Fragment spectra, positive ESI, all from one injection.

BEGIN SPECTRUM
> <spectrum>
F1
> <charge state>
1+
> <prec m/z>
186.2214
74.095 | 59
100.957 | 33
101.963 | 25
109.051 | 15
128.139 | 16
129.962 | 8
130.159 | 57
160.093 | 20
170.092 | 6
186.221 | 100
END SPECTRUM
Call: Composition C12H28N+; not identified further. Eluted at 1170 s.

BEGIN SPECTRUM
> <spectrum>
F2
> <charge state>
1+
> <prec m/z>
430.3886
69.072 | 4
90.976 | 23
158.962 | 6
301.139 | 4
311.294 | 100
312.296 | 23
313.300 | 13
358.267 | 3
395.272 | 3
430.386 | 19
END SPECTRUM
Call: Ranked ion formulas (unconfirmed): C25H52NO4+ (score 0.19, explains 26%). Eluted at 1176 s.

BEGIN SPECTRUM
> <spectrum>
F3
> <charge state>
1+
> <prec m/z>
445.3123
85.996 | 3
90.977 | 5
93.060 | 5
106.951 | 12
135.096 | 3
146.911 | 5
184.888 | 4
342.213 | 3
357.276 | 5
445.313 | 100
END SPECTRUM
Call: Ion formula probably C22H46NaO7+. Another ion of the same compound would help confirm this. Eluted at 1171 s.

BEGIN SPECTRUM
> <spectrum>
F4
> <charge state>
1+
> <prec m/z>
691.4164
269.244 | 9
301.141 | 52
302.146 | 10
413.264 | 100 <C24H38NaO4+>
414.268 | 32
489.080 | 9
509.274 | 7
657.353 | 11
657.918 | 11
660.989 | 9
END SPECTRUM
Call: Likely formula C40H60O8 ([M+Na]+, ion C40H60NaO8+). This scan alone may not settle the call. (p = 0.77). Eluted at 1171 s.

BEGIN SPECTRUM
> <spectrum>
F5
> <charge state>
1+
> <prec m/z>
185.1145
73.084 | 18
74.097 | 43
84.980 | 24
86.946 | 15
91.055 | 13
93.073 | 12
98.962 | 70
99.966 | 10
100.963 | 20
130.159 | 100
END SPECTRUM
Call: No confident match or formula. Eluted at 1176 s.

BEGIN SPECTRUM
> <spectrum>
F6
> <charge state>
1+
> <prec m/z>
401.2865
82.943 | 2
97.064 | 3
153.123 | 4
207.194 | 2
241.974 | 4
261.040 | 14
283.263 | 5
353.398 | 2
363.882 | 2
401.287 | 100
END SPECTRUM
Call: Ion formula probably C20H42NaO6+. Another ion of the same compound would help confirm this. Eluted at 1170 s.

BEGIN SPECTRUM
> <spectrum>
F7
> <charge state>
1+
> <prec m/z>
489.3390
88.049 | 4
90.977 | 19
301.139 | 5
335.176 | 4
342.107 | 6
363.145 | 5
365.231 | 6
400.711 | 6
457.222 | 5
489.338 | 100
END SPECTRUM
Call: Ion formula probably C24H50NaO8+. Another ion of the same compound would help confirm this. Eluted at 1174 s.

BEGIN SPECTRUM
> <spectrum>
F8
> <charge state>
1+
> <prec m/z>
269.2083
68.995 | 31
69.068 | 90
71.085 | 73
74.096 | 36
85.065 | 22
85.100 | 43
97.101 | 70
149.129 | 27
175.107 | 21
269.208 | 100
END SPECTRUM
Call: Fragments with one fitting formula: 85.100 C6H13+, 74.096 C4H12N+, 71.085 C5H11+. Eluted at 1176 s.

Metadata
Sample origin: Homo sapiens
Mass spectrometer: 6540 Q-TOF LC/MS
This injection: treatment: anti-CD3/CD28 antibodies; material: MAIT cells (CD161+ TCR Va7.2+), intracellular extract; time: 16 h
Dataset: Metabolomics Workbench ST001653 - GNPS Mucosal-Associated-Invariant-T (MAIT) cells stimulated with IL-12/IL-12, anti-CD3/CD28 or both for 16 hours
